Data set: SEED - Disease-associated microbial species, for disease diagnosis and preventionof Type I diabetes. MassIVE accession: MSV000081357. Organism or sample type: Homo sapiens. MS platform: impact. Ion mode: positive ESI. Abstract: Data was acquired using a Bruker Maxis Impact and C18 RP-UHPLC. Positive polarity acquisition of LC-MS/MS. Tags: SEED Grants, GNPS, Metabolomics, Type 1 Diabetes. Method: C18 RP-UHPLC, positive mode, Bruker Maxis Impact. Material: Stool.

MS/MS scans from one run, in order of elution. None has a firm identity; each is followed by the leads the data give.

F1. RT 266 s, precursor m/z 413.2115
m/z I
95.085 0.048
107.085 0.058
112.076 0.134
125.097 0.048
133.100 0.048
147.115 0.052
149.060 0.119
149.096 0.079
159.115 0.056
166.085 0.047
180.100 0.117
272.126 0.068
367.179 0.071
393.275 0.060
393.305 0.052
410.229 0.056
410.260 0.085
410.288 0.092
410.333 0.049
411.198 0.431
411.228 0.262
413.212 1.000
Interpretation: Ion formula probably C19H34NaO8+. This ion alone may not settle the call.

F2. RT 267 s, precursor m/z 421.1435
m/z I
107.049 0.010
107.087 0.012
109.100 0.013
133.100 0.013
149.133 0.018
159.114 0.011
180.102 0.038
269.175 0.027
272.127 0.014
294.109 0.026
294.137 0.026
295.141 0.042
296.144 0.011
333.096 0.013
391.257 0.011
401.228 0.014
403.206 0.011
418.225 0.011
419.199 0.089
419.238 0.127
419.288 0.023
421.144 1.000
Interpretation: Small ions: 107.087 C8H11+. No confident formula. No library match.

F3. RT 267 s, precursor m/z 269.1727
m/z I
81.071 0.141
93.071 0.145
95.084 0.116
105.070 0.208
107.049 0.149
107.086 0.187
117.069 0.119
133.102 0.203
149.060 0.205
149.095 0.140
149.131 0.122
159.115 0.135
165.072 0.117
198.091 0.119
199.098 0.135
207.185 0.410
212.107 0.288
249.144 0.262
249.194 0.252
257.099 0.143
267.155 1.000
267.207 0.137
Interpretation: Ion formula probably C15H25O4+. A better scan would help confirm this. Some main peaks are unassigned, so the spectrum may be mixed.

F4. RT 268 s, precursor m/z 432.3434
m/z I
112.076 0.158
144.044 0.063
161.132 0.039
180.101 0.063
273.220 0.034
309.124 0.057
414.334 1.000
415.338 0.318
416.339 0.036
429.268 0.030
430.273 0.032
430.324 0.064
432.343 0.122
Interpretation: Tentatively CC1CNC2C(C)C3C(CC4C5CCC6CC(O)CCC6(C)C5CCC43C)OC2(O)C1 or a related isomer (C27H45NO3, [M+H]+).
Peak formulas, by exact mass: 112.076 = C6H10NO+; 144.044 = C9H6NO+; 180.101 = C10H14NO2+; 414.334 = C27H44NO2+ (H2O lost); 432.343 = precursor
Chance of each structure for C27H45NO3 [M+H]+: CC1CNC2C(C)C3C(CC4C5CCC6CC(O)CCC6(C)C5CCC43C)OC2(O)C1, p=0.35; CC1CNC2(CC1O)OC1CC3C4CCC5CC(O)CCC5(C)C4CCC3(C)C1C2C, p=0.06; Peimine, CC1CCC2N(C1)CC1C3CC4C(CC(O)C5CC(O)CCC54C)C3CCC1C2(C)O, p=0.03; other, p=0.56

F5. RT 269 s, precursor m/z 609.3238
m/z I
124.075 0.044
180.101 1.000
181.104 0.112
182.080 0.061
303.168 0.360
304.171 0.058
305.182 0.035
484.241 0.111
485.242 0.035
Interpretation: Likely formula C33H44N4O7 ([M+H]+, ion C33H45N4O7+). Likely class: Tetrapyrroles and derivatives. A better scan would help confirm this.
Peak formulas, by exact mass: 124.075 = C7H10NO+; 484.241 = C26H34N3O6+
Chance of each structure for C33H44N4O7 [M+H]+: CCC1=C(C)C(Cc2[nH]c(Cc3[nH]c(CC4NC(=O)C(C)=C4CCO)c(C)c3CCC(=O)O)c(CCC(=O)O)c2C)NC1=O, p=0.22; CC=C1C(=O)NC(Cc2[nH]c(Cc3[nH]c(=CC4NC(=O)C(C)C4CC)c(=CO)c3CCC(=O)O)c(CCC(=O)O)c2C)C1C, p=0.03; CCC1C(=O)NC(Cc2[nH]c(Cc3[nH]c(C=C4NC(=O)C(C)C4CC)c(C)c3CCC(=O)O)c(CCC(=O)O)c2C)C1=CO, p=0.03; other, p=0.72

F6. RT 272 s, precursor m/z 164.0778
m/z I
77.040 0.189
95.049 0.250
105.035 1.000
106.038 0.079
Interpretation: Ion formula C10H11O2+; adduct and structure open. What was isolated is the M+1 isotope of that ion.

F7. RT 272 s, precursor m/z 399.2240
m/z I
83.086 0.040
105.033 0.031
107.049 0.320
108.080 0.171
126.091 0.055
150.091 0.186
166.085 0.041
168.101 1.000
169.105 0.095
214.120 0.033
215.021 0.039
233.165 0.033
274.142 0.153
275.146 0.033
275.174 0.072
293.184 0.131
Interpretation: Likely formula C23H30N2O4 ([M+H]+, ion C23H31N2O4+).
Peak formulas, by exact mass: 107.049 = C7H7O+; 108.080 = C7H10N+; 126.091 = C7H12NO+; 150.091 = C9H12NO+; 166.085 = C9H12NO2+; 168.101 = C9H14NO2+; 274.142 = C16H20NO3+; 275.174 = C16H23N2O2+; 293.184 = C16H25N2O3+

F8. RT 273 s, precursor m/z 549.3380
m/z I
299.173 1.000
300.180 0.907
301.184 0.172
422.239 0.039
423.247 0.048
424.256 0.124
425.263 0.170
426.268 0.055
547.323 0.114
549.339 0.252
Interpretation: Ion formula probably C32H45N4O4+. A better scan would help confirm this.
Peak formulas, by exact mass: 423.247 = C29H31N2O+; 424.256 = C25H34N3O3+; 425.263 = C29H33N2O+; 549.339 = precursor

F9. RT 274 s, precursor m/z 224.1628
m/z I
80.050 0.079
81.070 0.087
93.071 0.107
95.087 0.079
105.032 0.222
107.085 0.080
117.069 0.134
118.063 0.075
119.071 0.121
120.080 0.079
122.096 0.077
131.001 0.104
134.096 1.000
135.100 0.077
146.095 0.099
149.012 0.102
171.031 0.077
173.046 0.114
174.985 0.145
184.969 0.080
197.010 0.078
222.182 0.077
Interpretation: Likely formula C13H21NO2 ([M+H]+, ion C13H22NO2+). A better scan would help confirm this.
Peak formulas, by exact mass: 80.050 = C5H6N+; 81.070 = C6H9+; 93.071 = C7H9+; 95.087 = C7H11+; 105.032 = C7H5O+; 107.085 = C8H11+; 117.069 = C9H9+; 120.080 = C8H10N+; 122.096 = C8H12N+; 134.096 = C9H12N+ (C4H10O2 lost)

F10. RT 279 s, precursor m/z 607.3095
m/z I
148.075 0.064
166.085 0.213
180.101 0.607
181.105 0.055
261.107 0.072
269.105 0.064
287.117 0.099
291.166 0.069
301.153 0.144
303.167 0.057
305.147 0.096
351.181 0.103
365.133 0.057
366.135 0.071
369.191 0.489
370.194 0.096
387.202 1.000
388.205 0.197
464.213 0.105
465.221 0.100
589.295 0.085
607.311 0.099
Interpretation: Likely Cholic acid glucuronide, CC(CCC(=O)O)C1CCC2C3C(O)CC4CC(OC5OC(C(=O)O)C(O)C(O)C5O)CCC4(C)C3CC(O)C12C or a close isomer (C30H48O11, [M+Na]+). A better scan would help confirm this.
Peak formulas, by exact mass: 269.105 = C13H17O6+; 301.153 = C11H25O9+; 589.295 = C30H46NaO10+ (H2O lost); 607.311 = precursor

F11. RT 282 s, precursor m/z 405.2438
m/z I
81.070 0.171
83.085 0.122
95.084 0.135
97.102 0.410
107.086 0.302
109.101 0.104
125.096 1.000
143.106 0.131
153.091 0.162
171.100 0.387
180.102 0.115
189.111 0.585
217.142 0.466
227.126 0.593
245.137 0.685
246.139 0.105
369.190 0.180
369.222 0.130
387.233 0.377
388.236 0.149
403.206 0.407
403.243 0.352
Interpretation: Ion formula probably C20H37O8+.
Peak formulas, by exact mass: 81.070 = C6H9+; 83.085 = C6H11+; 95.084 = C7H11+; 97.102 = C7H13+; 107.086 = C8H11+; 109.101 = C8H13+; 125.096 = C8H13O+; 143.106 = C8H15O2+; 153.091 = C9H13O2+; 171.100 = C9H15O3+; 189.111 = C9H17O4+; 217.142 = C11H21O4+; 227.126 = C12H19O4+; 245.137 = C12H21O5+

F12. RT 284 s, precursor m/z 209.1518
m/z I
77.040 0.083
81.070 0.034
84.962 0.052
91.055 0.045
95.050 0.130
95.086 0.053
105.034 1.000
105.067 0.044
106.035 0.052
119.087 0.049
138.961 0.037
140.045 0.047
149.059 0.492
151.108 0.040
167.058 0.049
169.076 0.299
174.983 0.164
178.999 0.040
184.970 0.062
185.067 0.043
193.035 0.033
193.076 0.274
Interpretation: Ion formula C13H21O2+; adduct and structure open. A better scan would help confirm this. Some main peaks are unassigned, so the spectrum may be mixed.

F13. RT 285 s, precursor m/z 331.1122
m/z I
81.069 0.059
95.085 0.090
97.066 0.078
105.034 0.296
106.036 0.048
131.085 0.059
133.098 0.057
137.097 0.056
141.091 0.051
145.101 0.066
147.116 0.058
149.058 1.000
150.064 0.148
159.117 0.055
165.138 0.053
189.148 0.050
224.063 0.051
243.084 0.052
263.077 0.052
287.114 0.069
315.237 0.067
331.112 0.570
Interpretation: Likely formula C16H20O6 ([M+Na]+, ion C16H20NaO6+). A better scan would help confirm this.
Peak formulas, by exact mass: 95.085 = C7H11+; 97.066 = C6H9O+; 105.034 = C7H5O+; 137.097 = C9H13O+; 159.117 = C12H15+; 331.112 = precursor
Chance of each structure for C16H20O6 [M+Na]+: 2-[2-(2-prop-2-enoyloxyethoxy)ethoxy]ethyl benzoate, C=CC(=O)OCCOCCOCCOC(=O)c1ccccc1, p=0.07; CCOC(=O)CC1(C2(c3ccccc3)OCCO2)OCCO1, p=0.06; other, p=0.87

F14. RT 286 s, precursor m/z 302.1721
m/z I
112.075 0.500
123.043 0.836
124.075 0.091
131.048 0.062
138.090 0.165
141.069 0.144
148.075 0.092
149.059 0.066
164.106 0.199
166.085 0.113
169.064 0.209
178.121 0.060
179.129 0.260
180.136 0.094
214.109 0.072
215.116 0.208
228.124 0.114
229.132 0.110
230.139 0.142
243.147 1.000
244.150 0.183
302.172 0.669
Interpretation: Likely formula C18H23NO3 ([M+H]+, ion C18H24NO3+).
Peak formulas, by exact mass: 112.075 = C6H10NO+; 123.043 = C7H7O2+; 124.075 = C7H10NO+; 131.048 = C9H7O+; 138.090 = C8H12NO+; 141.069 = C11H9+; 148.075 = C9H10NO+; 149.059 = C9H9O2+; 164.106 = C10H14NO+; 166.085 = C9H12NO2+; 169.064 = C12H9O+; 178.121 = C11H16NO+; 302.172 = precursor
Chance of each structure for C18H23NO3 [M+H]+: O=C(C=CC=CCCc1ccc(O)c(O)c1)N1CCCCC1 (in silico), p=0.17; other, p=0.83

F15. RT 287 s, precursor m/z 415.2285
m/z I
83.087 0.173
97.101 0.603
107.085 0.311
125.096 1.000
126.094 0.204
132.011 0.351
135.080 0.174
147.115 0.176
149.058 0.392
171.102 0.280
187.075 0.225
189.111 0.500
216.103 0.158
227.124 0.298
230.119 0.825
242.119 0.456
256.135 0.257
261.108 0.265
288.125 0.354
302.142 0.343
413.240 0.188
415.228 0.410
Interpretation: Ion formula probably C21H35O8+. A better scan would help confirm this.

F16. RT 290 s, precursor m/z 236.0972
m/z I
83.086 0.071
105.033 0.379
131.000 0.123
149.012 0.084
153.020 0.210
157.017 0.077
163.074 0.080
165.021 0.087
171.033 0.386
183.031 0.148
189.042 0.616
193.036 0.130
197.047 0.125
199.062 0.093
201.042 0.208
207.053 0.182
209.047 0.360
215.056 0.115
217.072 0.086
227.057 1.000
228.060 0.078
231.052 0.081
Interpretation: Reads as calcium adduct ion (CaC11H18NO2+).

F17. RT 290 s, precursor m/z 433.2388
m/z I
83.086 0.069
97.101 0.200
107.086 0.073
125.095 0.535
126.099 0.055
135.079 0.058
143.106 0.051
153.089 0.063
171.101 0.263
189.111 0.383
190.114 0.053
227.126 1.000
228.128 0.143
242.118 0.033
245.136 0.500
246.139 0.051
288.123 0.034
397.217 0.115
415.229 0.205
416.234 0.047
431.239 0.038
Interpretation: Ion formula probably C21H37O9+.
Peak formulas, by exact mass: 83.086 = C6H11+; 97.101 = C7H13+; 107.086 = C8H11+; 125.095 = C8H13O+; 135.079 = C9H11O+; 143.106 = C8H15O2+; 153.089 = C9H13O2+; 171.101 = C9H15O3+; 189.111 = C9H17O4+; 227.126 = C12H19O4+; 245.136 = C12H21O5+; 415.229 = C21H35O8+ (H2O lost)

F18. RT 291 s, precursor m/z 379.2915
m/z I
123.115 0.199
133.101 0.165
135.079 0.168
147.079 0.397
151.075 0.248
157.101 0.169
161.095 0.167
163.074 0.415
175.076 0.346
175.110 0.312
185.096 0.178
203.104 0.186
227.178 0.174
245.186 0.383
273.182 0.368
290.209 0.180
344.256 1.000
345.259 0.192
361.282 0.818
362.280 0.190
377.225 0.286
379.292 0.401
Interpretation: Ion formula probably C22H39N2O3+. A better scan would help confirm this.
Peak formulas, by exact mass: 123.115 = C9H15+; 133.101 = C10H13+; 135.079 = C9H11O+; 147.079 = C10H11O+; 151.075 = C9H11O2+; 157.101 = C12H13+; 161.095 = C11H13O+; 163.074 = C10H11O2+; 175.076 = C11H11O2+; 175.110 = C12H15O+; 185.096 = C13H13O+; 227.178 = C12H23N2O2+; 245.186 = C12H25N2O3+; 290.209 = C18H28NO2+ (C4H11NO lost); 344.256 = C22H34NO2+ (H2O + NH3 lost); 361.282 = C22H37N2O2+ (H2O lost); 379.292 = precursor

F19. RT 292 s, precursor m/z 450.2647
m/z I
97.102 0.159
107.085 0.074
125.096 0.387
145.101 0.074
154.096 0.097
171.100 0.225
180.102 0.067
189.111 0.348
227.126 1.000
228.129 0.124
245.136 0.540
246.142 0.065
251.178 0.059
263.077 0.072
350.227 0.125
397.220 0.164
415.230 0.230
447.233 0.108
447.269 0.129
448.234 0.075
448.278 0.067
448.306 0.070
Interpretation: Ion formula probably C21H40NO9+.
Peak formulas, by exact mass: 97.102 = C7H13+; 107.085 = C8H11+; 125.096 = C8H13O+; 145.101 = C11H13+; 180.102 = C10H14NO2+; 189.111 = C9H17O4+; 227.126 = C12H19O4+; 245.136 = C12H21O5+; 263.077 = C10H15O8+; 397.220 = C21H33O7+ (2 H2O + NH3 lost); 415.230 = C21H35O8+ (H2O + NH3 lost)

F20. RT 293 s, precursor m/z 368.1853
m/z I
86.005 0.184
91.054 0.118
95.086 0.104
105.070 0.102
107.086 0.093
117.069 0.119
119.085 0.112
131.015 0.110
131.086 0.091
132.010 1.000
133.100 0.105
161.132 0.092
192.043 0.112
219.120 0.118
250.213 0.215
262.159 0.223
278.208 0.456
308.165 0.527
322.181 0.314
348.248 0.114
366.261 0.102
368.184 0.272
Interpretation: Likely formula C19H29NO4S ([M+H]+, ion C19H30NO4S+). A better scan would help confirm this.
Peak formulas, by exact mass: 86.005 = C3H4NS+; 91.054 = C7H7+; 95.086 = C7H11+; 105.070 = C8H9+; 107.086 = C8H11+; 117.069 = C9H9+; 119.085 = C9H11+; 131.015 = C5H7O2S+; 131.086 = C10H11+; 132.010 = C4H6NO2S+; 133.100 = C10H13+; 161.132 = C12H17+; 262.159 = C19H20N+; 308.165 = C17H26NO2S+ (C2H4O2 lost); 322.181 = C18H28NO2S+ (CH2O2 lost)

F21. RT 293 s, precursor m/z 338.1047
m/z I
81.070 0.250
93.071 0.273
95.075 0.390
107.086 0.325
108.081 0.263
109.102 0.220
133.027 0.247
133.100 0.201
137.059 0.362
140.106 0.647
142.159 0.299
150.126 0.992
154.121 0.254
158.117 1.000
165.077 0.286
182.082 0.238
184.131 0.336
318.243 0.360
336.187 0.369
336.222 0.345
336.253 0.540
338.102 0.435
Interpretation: Small ions: 107.086 C8H11+, 93.071 C7H9+. No confident formula. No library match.

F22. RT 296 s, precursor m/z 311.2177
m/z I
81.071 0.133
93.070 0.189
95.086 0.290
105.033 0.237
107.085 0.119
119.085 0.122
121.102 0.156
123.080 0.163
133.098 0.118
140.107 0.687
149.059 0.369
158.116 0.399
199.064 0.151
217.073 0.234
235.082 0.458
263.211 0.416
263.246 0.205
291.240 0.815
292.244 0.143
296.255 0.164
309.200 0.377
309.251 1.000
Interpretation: Small ions: 121.102 C9H13+, 81.071 C6H9+. No confident formula. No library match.
